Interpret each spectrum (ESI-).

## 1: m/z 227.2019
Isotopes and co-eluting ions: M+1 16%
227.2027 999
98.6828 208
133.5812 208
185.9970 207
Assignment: Ion formula probably C14H27O2-. A better scan would help confirm this. Elutes at 1112 s. Energy setting: 77.

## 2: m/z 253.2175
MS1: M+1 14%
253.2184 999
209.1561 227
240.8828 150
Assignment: Composition C16H29O2-; not identified further. A better scan would help confirm this. Elutes at 1113 s. Energy setting: 77.

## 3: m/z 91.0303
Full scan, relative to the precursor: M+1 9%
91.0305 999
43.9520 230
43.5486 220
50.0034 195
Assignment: Composition C5H3N2-; not identified further. A better scan would help confirm this. Elutes at 1113 s. Energy setting: 77.

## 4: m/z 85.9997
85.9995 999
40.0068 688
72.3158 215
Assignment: Composition CN3O2-; not identified further. A better scan would help confirm this. Elutes at 1113 s. Energy setting: 77.

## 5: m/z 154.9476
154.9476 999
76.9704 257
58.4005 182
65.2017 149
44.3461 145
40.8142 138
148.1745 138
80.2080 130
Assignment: Ion formula probably C2H3O4S2-. A better scan would help confirm this. The spectrum may be mixed. Elutes at 1113 s. Energy setting: 77.

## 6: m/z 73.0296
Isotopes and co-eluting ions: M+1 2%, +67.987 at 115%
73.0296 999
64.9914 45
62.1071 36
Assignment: Composition C3H5O2-; not identified further. A better scan would help confirm this. Elutes at 1113 s. Energy setting: 77.

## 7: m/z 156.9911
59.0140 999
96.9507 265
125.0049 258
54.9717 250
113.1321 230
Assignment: Precursor loses H3PO4 to 59.0140. The spectrum may be mixed. Elutes at 1114 s. Energy setting: 77.

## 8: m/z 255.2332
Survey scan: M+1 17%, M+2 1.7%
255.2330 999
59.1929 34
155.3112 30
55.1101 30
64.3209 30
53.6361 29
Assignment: Composition C16H31O2-; not identified further. A better scan would help confirm this. Elutes at 1114 s. Energy setting: 77.

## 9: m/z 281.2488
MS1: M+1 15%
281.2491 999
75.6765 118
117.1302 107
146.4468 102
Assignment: Composition C18H33O2-; not identified further. A better scan would help confirm this. Elutes at 1115 s. Energy setting: 77.

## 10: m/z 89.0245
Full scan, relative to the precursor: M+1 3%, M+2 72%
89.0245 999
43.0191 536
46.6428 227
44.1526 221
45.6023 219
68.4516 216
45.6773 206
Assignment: Composition C3H5O3-; not identified further. A better scan would help confirm this. Elutes at 1115 s. Energy setting: 77.

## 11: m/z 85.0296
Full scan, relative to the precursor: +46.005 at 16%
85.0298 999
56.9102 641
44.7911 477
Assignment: Composition C4H5O2-; not identified further. A better scan would help confirm this. Much of the strong signal is not assigned to this ion. Elutes at 1115 s. Energy setting: 77.

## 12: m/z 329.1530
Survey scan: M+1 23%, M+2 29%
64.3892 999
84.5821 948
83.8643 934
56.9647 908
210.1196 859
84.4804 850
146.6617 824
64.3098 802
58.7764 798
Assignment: Composition C17H26ClO4-; not identified further. Another ion of the same compound would help confirm this. Much of the strong signal is not assigned to this ion. Elutes at 1115 s. Energy setting: 77.

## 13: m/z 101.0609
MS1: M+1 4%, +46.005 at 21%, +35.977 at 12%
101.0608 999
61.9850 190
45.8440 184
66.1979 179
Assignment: Composition C5H9O2-; not identified further. A better scan would help confirm this. Elutes at 1115 s. Energy setting: 77.

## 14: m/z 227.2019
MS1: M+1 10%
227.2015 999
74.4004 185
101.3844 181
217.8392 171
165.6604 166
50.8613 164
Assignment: Composition C14H27O2-; not identified further. A better scan would help confirm this. Elutes at 1116 s. Energy setting: 77.

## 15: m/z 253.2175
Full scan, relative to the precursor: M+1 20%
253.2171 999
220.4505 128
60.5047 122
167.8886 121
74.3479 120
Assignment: Composition C16H29O2-; not identified further. A better scan would help confirm this. Elutes at 1116 s. Energy setting: 77.

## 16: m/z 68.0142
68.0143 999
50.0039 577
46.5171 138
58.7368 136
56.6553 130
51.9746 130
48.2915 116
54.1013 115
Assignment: Ion C3H2NO-, likely [M-H]- of C3H3NO; structure open. Elutes at 1116 s. Energy setting: 77.

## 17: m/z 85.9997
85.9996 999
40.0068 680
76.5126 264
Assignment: Composition CN3O2-; not identified further. A better scan would help confirm this. Elutes at 1116 s. Energy setting: 77.

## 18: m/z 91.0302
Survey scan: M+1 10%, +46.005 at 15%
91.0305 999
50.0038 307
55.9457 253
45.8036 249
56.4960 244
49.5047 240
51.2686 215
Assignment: Composition C5H3N2-; not identified further. A better scan would help confirm this. Elutes at 1116 s. Energy setting: 77.

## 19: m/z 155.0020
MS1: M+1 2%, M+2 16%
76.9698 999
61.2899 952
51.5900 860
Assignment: Composition C3H7O5S-; not identified further. A better scan would help confirm this. Elutes at 1117 s. Energy setting: 77.

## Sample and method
Organism or sample type: Escherichia coli
Instrument: Thermo Orbitrap Exploris 240
This injection: strain: clinical isolate; time: 0 h; material: bacterial cell pellet; treatment: untreated growth control
Dataset: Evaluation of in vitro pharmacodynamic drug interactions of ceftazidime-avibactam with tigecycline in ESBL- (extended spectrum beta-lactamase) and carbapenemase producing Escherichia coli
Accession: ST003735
